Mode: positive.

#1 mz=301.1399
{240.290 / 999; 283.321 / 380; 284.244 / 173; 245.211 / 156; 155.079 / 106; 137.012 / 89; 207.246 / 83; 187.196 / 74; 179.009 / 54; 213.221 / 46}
Best ion formula, uncertain: C16H22NaO4+. A better scan would help confirm this. tR 1555 s.

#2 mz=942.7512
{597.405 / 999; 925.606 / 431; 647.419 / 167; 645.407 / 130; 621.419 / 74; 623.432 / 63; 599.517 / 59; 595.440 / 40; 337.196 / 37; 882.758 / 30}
Best ion formula, uncertain: C61H100NO6+. tR 1556 s.

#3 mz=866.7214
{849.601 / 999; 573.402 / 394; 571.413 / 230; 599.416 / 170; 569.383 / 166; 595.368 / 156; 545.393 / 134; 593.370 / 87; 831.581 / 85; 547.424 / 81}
Best ion formula, uncertain: C55H96NO6+. Much of the strong signal is not assigned to this ion. tR 1559 s.

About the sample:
Species: Homo sapiens
Acquired on: LTQ Velos ETD
Material: blood plasma
Clinical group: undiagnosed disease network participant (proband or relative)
Method: LC-MS/MS lipidomics positive mode
Study: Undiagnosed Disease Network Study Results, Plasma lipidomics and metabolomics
